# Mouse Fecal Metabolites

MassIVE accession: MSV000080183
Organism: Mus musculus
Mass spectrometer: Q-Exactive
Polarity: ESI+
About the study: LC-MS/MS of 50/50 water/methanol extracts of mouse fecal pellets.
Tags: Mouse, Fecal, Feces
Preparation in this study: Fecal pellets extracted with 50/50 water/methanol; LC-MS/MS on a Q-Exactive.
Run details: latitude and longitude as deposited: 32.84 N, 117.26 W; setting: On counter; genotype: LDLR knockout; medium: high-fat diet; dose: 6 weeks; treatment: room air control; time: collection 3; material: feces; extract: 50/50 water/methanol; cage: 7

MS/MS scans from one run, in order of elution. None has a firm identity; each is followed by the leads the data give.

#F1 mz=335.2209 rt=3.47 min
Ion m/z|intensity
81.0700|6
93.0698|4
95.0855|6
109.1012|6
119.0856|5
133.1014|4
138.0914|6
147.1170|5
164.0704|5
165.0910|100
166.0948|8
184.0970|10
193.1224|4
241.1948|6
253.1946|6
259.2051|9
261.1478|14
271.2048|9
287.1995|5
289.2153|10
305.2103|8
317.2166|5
Ion C20H31O4+, likely [M+H]+ of C20H30O4; structure open. (p = 0.84).
Assigned peaks: 81.0700 = C6H9+; 93.0698 = C7H9+; 95.0855 = C7H11+; 109.1012 = C8H13+; 119.0856 = C9H11+; 133.1014 = C10H13+; 147.1170 = C11H15+ loss of C9H16O4; 165.0910 = C10H13O2+ loss of C10H18O2; 193.1224 = C12H17O2+ loss of C8H14O2; 241.1948 = C18H25+ loss of C2H6O4; 253.1946 = C19H25+ loss of CH6O4; 259.2051 = C18H27O+ loss of C2H4O3; 261.1478 = C16H21O3+ loss of C4H10O; 271.2048 = C19H27O+ loss of CH2O2 + H2O; 287.1995 = C19H27O2+ loss of CH4O2; 289.2153 = C19H29O2+ loss of CH2O2; 305.2103 = C19H29O3+ loss of CH2O

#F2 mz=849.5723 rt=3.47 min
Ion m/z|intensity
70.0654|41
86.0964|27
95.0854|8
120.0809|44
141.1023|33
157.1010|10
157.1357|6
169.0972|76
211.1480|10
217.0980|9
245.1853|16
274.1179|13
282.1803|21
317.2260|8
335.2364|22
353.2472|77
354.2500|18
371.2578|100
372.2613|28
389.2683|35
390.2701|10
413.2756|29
Small ions: 157.1010 C12H13+, 120.0809 C8H10N+, 95.0854 C7H11+, 86.0964 C5H12N+, 70.0654 C4H8N+. Commonly read as 120.0809 (phenylalanine immonium), 86.0964 (leucine or isoleucine immonium), 70.0654 (proline immonium), though other structures fit.

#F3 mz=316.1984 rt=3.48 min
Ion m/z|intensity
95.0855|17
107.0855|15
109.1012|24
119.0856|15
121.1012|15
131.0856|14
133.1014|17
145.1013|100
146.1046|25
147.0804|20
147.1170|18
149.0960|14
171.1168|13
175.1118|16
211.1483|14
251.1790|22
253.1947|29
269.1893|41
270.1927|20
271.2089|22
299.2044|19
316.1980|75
Ion formula probably C20H27O3+. What was isolated is the M+1 isotope of that ion. (p = 0.89)

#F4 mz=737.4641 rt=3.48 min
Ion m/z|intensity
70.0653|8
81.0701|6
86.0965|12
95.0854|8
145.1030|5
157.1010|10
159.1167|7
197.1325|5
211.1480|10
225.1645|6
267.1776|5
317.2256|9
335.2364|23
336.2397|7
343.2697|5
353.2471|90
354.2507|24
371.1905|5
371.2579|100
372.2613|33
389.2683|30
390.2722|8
Small ions: 159.1167 C12H15+, 157.1010 C12H13+, 95.0854 C7H11+, 86.0965 C5H12N+, 81.0701 C6H9+, 70.0653 C4H8N+.

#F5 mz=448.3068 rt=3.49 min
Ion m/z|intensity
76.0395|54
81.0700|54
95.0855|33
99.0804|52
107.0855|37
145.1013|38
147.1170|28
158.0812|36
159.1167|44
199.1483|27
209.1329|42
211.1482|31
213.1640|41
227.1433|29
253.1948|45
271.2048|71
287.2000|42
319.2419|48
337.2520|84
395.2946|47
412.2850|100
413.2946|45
Ion formula C26H42NO5+; adduct and structure open. Class: Steroids and steroid derivatives. A better scan would help confirm this. (p = 0.94).
Assigned peaks: 76.0395 = C2H6NO2+; 81.0700 = C6H9+; 95.0855 = C7H11+; 99.0804 = C6H11O+; 107.0855 = C8H11+; 145.1013 = C11H13+; 147.1170 = C11H15+; 158.0812 = C7H12NO3+; 159.1167 = C12H15+; 199.1483 = C15H19+; 209.1329 = C16H17+; 211.1482 = C16H19+; 213.1640 = C16H21+; 227.1433 = C16H19O+; 253.1948 = C19H25+ loss of C7H17NO5; 271.2048 = C19H27O+ loss of C7H15NO4; 287.2000 = C19H27O2+ loss of C7H15NO3; 319.2419 = C24H31+ loss of C2H11NO5; 337.2520 = C24H33O+ loss of C2H9NO4; 412.2850 = C26H38NO3+ loss of 2 H2O

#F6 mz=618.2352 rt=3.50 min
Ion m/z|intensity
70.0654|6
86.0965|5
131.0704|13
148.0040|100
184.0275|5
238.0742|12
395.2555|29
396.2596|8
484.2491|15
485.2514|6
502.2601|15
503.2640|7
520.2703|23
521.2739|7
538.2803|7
[M+Na]+ of C26H45NO10S2; a weak lead is CC(CCC(=O)NCCS(=O)(=O)O)C1CCC2C3C(OS(=O)(=O)O)C(O)C4CC(O)CCC4(C)C3CCC12C or something close to it. (p = 0.51).
Assigned peaks: 70.0654 = C4H8N+; 86.0965 = C5H12N+; 131.0704 = C6H11O3+; 184.0275 = C4H10NO5S+; 238.0742 = C8H16NO5S+; 520.2703 = C26H43NNaO6S+ loss of H2O4S; 538.2803 = C26H45NNaO7S+ loss of SO3

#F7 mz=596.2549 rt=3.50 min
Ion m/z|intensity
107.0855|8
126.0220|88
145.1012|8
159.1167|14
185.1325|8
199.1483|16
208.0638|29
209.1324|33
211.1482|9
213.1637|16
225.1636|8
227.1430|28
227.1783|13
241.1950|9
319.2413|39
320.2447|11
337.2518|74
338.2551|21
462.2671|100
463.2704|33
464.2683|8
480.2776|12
[M+H]+ of C26H45NO10S2; a weak lead is 3-Sulfocholyltaurine, CC(CCC(=O)NCCS(=O)(=O)O)C1CCC2C3C(O)CC4CC(OS(=O)(=O)O)CCC4(C)C3CC(O)C12C or something close to it. (p = 0.52).
Assigned peaks: 107.0855 = C8H11+; 126.0220 = C2H8NO3S+; 145.1012 = C11H13+; 159.1167 = C12H15+; 185.1325 = C14H17+; 199.1483 = C15H19+; 208.0638 = C7H14NO4S+; 209.1324 = C16H17+; 211.1482 = C16H19+; 213.1637 = C16H21+; 225.1636 = C17H21+; 227.1430 = C16H19O+; 227.1783 = C17H23+; 241.1950 = C18H25+; 319.2413 = C24H31+; 337.2518 = C24H33O+
Structure candidates for C26H45NO10S2 [M+H]+, most likely first: 3-Sulfocholyltaurine, CC(CCC(=O)NCCS(=O)(=O)O)C1CCC2C3C(O)CC4CC(OS(=O)(=O)O)CCC4(C)C3CC(O)C12C 40%; CC(CCC(=O)NCCS(=O)(=O)O)C1CCC2C3C(OS(=O)(=O)O)CC4CC(O)CCC4(C)C3CC(O)C12C 13%; CC(CCC(=O)NCCS(=O)(=O)O)C1CCC2C3C(OS(=O)(=O)O)C(O)C4CC(O)CCC4(C)C3CCC12C 6%; something else 41%

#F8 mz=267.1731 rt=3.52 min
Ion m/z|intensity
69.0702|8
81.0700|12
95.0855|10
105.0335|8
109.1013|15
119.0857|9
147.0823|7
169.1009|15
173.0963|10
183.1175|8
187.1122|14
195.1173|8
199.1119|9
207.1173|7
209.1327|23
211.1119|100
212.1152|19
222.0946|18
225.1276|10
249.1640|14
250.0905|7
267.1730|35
[M+H-H2O]+ of C19H24O2; best candidate, uncertain: Methyltrienolone, CC1(O)CCC2C3CCC4=CC(=O)CCC4=C3C=CC21C. Class: Steroids and steroid derivatives. (p = 0.58).
Assigned peaks: 69.0702 = C5H9+ loss of C14H14O; 81.0700 = C6H9+ loss of C13H14O; 95.0855 = C7H11+ loss of C12H12O; 105.0335 = C7H5O+ loss of C12H18; 109.1013 = C8H13+ loss of C11H10O; 119.0857 = C9H11+ loss of C10H12O; 169.1009 = C13H13+ loss of C6H10O; 173.0963 = C12H13O+ loss of C7H10; 183.1175 = C14H15+ loss of C5H8O; 187.1122 = C13H15O+ loss of C6H8; 195.1173 = C15H15+ loss of C4H8O; 199.1119 = C14H15O+ loss of C5H8; 207.1173 = C16H15+ loss of C3H8O; 209.1327 = C16H17+ loss of C3H6O; 211.1119 = C15H15O+ loss of C4H8; 225.1276 = C16H17O+ loss of C3H6; 249.1640 = C19H21+ loss of H2O; 267.1730 = C19H23O+ (precursor)
Structure candidates, most likely first: Methyltrienolone, CC1(O)CCC2C3CCC4=CC(=O)CCC4=C3C=CC21C as [M+H-H2O]+ 58%; CC1CC=C2C3=C(CCC21)C1(C)CCC(=O)C=C1C=C3 as [M+H]+ 3%; something else 39%

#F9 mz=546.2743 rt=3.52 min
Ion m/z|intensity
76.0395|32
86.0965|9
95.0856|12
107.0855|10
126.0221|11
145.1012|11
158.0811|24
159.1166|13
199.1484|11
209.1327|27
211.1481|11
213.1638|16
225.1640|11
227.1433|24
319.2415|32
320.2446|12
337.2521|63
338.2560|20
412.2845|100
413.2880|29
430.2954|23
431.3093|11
[M+H]+ of C26H43NO9S; a weak lead is CC(CCC(=O)NCC(=O)O)C1CCC2C3C(O)CC4CC(OS(=O)(=O)O)CCC4(C)C3CC(O)C12C or something close to it. Class: Steroids and steroid derivatives. (p = 0.52).
Assigned peaks: 76.0395 = C2H6NO2+; 86.0965 = C5H12N+; 95.0856 = C7H11+; 107.0855 = C8H11+; 126.0221 = C2H8NO3S+; 145.1012 = C11H13+; 158.0811 = C7H12NO3+; 159.1166 = C12H15+; 199.1484 = C15H19+; 209.1327 = C16H17+; 211.1481 = C16H19+; 213.1638 = C16H21+; 225.1640 = C17H21+; 227.1433 = C16H19O+; 319.2415 = C24H31+; 337.2521 = C24H33O+; 430.2954 = C23H44NO4S+ loss of C3O5
Structure candidates for C26H43NO9S [M+H]+, most likely first: CC(CCC(=O)NCC(=O)O)C1CCC2C3C(O)CC4CC(OS(=O)(=O)O)CCC4(C)C3CC(O)C12C 20%; CC(CCC(=O)NCC(=O)O)C1CCC2C3C(OS(=O)(=O)O)CC4CC(O)CCC4(C)C3CC(O)C12C 6%; something else 74%

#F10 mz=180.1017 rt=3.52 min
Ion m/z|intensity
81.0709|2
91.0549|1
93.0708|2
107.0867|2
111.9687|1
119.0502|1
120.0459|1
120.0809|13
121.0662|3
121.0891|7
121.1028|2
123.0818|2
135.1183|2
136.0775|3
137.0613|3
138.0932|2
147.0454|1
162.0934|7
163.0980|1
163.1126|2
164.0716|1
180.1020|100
Ion C10H14NO2+, likely [M+H]+ of C10H13NO2; structure open. (p = 0.85).
Assigned peaks: 81.0709 = C6H9+ loss of C4H5NO2; 91.0549 = C7H7+ loss of C3H7NO2; 93.0708 = C7H9+ loss of C3H5NO2; 107.0867 = C8H11+ loss of C2H3NO2; 119.0502 = C8H7O+ loss of C2H7NO; 120.0809 = C8H10N+ loss of C2H4O2; 121.0662 = C8H9O+ loss of C2H5NO; 123.0818 = C8H11O+ loss of C2H3NO; 164.0716 = C9H10NO2+ loss of CH4; 180.1020 = C10H14NO2+ (precursor)

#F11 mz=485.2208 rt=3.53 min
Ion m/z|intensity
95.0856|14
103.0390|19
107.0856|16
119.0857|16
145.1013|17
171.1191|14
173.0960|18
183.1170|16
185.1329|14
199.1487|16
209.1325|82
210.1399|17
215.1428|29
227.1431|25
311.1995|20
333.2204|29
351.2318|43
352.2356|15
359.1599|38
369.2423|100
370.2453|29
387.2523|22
Small ions: 145.1013 C11H13+, 119.0857 C9H11+, 107.0856 C8H11+, 103.0390 C4H7O3+, 95.0856 C7H11+.

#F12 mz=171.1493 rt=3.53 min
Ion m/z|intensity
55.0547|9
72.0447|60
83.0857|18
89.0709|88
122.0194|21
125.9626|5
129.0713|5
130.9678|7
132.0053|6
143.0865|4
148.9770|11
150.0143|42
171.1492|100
[M+H]+ of C9H18N2O; best candidate, uncertain: 3-Cyclohexyl-1,1-dimethylurea, CN(C)C(=O)NC1CCCCC1. (p = 0.62).
Assigned peaks: 55.0547 = C4H7+ loss of C5H12N2O; 72.0447 = C3H6NO+ loss of C6H13N; 83.0857 = C6H11+ loss of C3H8N2O; 89.0709 = C3H9N2O+ loss of C6H10; 171.1492 = C9H19N2O+ (precursor)
Structure candidates for C9H18N2O [M+H]+, most likely first: 3-Cyclohexyl-1,1-dimethylurea, CN(C)C(=O)NC1CCCCC1 62%; something else 38%

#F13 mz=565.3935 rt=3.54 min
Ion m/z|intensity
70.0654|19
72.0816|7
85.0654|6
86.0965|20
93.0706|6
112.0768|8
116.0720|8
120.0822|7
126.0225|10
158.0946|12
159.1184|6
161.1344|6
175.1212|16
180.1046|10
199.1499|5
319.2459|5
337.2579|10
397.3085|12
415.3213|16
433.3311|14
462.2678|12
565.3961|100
Likely Arg-CA, CC(CCC(=O)NC(CCCNC(=N)N)C(=O)O)C1CCC2C3C(O)CC4CC(O)CCC4(C)C3CC(O)C12C or a close isomer (C30H52N4O6, [M+H]+). Class: Steroids and steroid derivatives. (p = 0.82).
Assigned peaks: 70.0654 = C4H8N+; 72.0816 = C4H10N+; 85.0654 = C5H9O+; 86.0965 = C5H12N+; 93.0706 = C7H9+; 112.0768 = C6H10NO+; 116.0720 = C5H10NO2+; 120.0822 = C8H10N+; 199.1499 = C15H19+; 319.2459 = C17H35O5+; 415.3213 = C27H43O3+ loss of C3H10N4O3; 565.3961 = C30H53N4O6+ (precursor)

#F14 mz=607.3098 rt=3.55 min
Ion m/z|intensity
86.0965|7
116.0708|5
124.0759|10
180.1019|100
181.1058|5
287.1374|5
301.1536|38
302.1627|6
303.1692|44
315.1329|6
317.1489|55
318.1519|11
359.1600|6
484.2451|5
Ion C33H43N4O7+, likely [M+H]+ of C33H42N4O7; structure open. Class: Tetrapyrroles and derivatives. (p = 0.75).
Assigned peaks: 86.0965 = C5H12N+; 116.0708 = C5H10NO2+; 124.0759 = C7H10NO+; 180.1019 = C10H14NO2+; 301.1536 = C17H21N2O3+; 303.1692 = C17H23N2O3+; 315.1329 = C17H19N2O4+; 317.1489 = C17H21N2O4+; 359.1600 = C19H23N2O5+

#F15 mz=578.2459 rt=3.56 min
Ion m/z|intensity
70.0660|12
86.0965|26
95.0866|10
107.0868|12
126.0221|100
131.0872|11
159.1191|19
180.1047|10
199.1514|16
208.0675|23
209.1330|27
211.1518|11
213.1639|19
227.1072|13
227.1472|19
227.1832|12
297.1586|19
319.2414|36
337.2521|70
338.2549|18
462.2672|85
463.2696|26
[M+H-H2O]+ of C26H45NO10S2; a weak lead is 3-Sulfocholyltaurine, CC(CCC(=O)NCCS(=O)(=O)O)C1CCC2C3C(O)CC4CC(OS(=O)(=O)O)CCC4(C)C3CC(O)C12C or something close to it. (p = 0.52).
Assigned peaks: 70.0660 = C4H8N+; 86.0965 = C5H12N+; 95.0866 = C7H11+; 107.0868 = C8H11+; 126.0221 = C2H8NO3S+; 159.1191 = C9H19S+; 180.1047 = C7H18NO2S+; 199.1514 = C12H23S+; 209.1330 = C16H17+; 211.1518 = C13H23S+; 213.1639 = C16H21+; 227.1072 = C15H15O2+; 227.1472 = C13H23OS+; 227.1832 = C14H27S+; 319.2414 = C24H31+; 337.2521 = C24H33O+
Structure candidates, most likely first: 3-Sulfocholyltaurine, CC(CCC(=O)NCCS(=O)(=O)O)C1CCC2C3C(O)CC4CC(OS(=O)(=O)O)CCC4(C)C3CC(O)C12C as [M+H-H2O]+ 20%; CC(CCC(=O)NCCS(=O)(=O)O)C1CCC2C3C(OS(=O)(=O)O)CC4CC(O)CCC4(C)C3CC(O)C12C as [M+H-H2O]+ 7%; CC(CCC(=O)NCCS(=O)(=O)O)C1CCC2C3C(O)C=C4CC(OS(=O)(=O)O)CCC4(C)C3CCC12C as [M+H]+ 6%; something else 67%

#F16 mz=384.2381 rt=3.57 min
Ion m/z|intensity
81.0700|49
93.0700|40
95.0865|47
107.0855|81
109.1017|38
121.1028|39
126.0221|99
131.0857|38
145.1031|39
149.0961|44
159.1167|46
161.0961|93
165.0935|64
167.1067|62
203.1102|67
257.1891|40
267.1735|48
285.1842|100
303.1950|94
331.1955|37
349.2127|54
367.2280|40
Ion formula C20H34NO6+; adduct and structure open.

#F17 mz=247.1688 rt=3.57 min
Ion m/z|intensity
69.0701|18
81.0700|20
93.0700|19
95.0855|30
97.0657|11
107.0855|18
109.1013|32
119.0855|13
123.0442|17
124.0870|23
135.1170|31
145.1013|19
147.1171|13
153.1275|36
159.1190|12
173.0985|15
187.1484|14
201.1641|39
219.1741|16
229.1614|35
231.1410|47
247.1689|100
Ion formula C16H23O2+; adduct and structure open. (p = 0.98).
Assigned peaks: 69.0701 = C5H9+ loss of C11H14O2; 81.0700 = C6H9+ loss of C10H14O2; 93.0700 = C7H9+ loss of C9H14O2; 95.0855 = C7H11+ loss of C9H12O2; 97.0657 = C6H9O+ loss of C10H14O; 107.0855 = C8H11+ loss of C8H12O2; 109.1013 = C8H13+ loss of C8H10O2; 119.0855 = C9H11+ loss of C7H12O2; 123.0442 = C7H7O2+ loss of C9H16; 135.1170 = C10H15+ loss of C6H8O2; 145.1013 = C11H13+ loss of C5H10O2; 147.1171 = C11H15+ loss of C5H8O2; 153.1275 = C10H17O+ loss of C6H6O; 187.1484 = C14H19+ loss of C2H4O2; 201.1641 = C15H21+ loss of CH2O2; 219.1741 = C15H23O+ loss of CO; 247.1689 = C16H23O2+ (precursor)

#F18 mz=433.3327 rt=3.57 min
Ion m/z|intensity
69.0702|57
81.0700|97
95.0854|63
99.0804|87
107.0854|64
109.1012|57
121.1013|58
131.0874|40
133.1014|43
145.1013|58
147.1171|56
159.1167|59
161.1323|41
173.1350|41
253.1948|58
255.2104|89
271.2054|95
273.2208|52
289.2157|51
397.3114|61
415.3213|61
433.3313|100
Neutral losses: H2O to 415.3213, 2 H2O to 397.3114. Small ions: 161.1323 C12H17+, 159.1167 C12H15+, 147.1171 C11H15+, 145.1013 C11H13+, 133.1014 C10H13+, 121.1013 C9H13+, 109.1012 C8H13+, 107.0854 C8H11+, 95.0854 C7H11+, 81.0700 C6H9+, 69.0702 C5H9+.

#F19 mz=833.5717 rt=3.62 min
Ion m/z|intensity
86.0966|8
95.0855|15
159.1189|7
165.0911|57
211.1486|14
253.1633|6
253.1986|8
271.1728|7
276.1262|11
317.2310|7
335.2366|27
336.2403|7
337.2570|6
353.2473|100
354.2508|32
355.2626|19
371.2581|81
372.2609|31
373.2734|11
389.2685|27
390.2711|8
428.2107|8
Small ions: 95.0855 C7H11+, 86.0966 C5H12N+.

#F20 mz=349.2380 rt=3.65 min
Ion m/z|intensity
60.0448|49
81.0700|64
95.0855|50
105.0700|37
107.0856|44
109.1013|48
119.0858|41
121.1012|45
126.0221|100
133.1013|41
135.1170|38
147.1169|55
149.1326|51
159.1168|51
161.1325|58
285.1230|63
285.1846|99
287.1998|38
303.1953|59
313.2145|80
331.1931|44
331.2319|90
Ion C21H33O4+, likely [M+H]+ of C21H32O4; structure open. (p = 0.71).
Assigned peaks: 81.0700 = C6H9+; 95.0855 = C7H11+; 105.0700 = C8H9+; 107.0856 = C8H11+; 109.1013 = C8H13+; 119.0858 = C9H11+; 121.1012 = C9H13+; 133.1013 = C10H13+; 135.1170 = C10H15+; 147.1169 = C11H15+; 149.1326 = C11H17+; 159.1168 = C12H15+ loss of C9H18O4; 161.1325 = C12H17+ loss of C9H16O4; 285.1846 = C19H25O2+ loss of C2H8O2; 287.1998 = C19H27O2+ loss of C2H6O2; 303.1953 = C19H27O3+ loss of C2H6O; 313.2145 = C21H29O2+ loss of 2 H2O
Structure candidates for C21H32O4 [M+H]+, most likely first: Alfadolone, CC12CC(=O)C3C(CCC4CC(O)CCC43C)C1CCC2C(=O)CO 38%; CC(=O)C1(O)CCC2C3CCC4CC(O)CCC4(C)C3C(=O)CC21C 10%; something else 52%

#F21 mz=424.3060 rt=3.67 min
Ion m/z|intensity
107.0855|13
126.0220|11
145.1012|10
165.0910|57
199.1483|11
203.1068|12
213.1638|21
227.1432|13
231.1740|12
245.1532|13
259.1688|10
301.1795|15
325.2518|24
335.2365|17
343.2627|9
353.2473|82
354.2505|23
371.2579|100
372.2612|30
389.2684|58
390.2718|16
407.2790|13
Likely 3-alpha-7-beta-12-keto, CC(CCC(=O)O)C1CCC2C3C(O)CC4CC(O)CCC4(C)C3CC(=O)C12C (C24H38O5, [M+NH4]+). Class: Steroids and steroid derivatives. (p = 0.75).
Assigned peaks: 107.0855 = C8H11+; 145.1012 = C11H13+; 165.0910 = C10H13O2+; 199.1483 = C15H19+; 203.1068 = C13H15O2+; 213.1638 = C16H21+; 227.1432 = C16H19O+ loss of C8H23NO4; 231.1740 = C16H23O+ loss of C8H19NO4; 325.2518 = C23H33O+ loss of CH9NO4; 335.2365 = C24H31O+ loss of H11NO4; 343.2627 = C23H35O2+ loss of CH7NO3; 353.2473 = C24H33O2+ loss of H9NO3; 371.2579 = C24H35O3+ loss of 2 H2O + NH3; 389.2684 = C24H37O4+ loss of H2O + NH3; 407.2790 = C24H39O5+ loss of NH3
Structure candidates for C24H38O5 [M+NH4]+, most likely first: 3-alpha-7-beta-12-keto, CC(CCC(=O)O)C1CCC2C3C(O)CC4CC(O)CCC4(C)C3CC(=O)C12C 75%; 3alpha,12beta-Dihydroxy-11-oxo-5beta-cholan-24-oic Acid, CC(CCC(=O)O)C1CCC2C3CCC4CC(O)CCC4(C)C3C(=O)C(O)C12C 5%; CC(CCC(=O)O)C1CC(=O)C2C3CCC4CC(O)CCC4(C)C3CC(O)C12C 4%; 3alpha,9alpha-Dihydroxy-11-oxo-5beta-cholan-24-oic Acid, CC(CCC(=O)O)C1CCC2C3CCC4CC(O)CCC4(C)C3(O)C(=O)CC12C 4%; something else 12%

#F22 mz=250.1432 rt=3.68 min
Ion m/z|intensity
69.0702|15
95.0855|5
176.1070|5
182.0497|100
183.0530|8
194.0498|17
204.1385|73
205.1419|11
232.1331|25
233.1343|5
Ion formula C14H20NO3+; adduct and structure open.
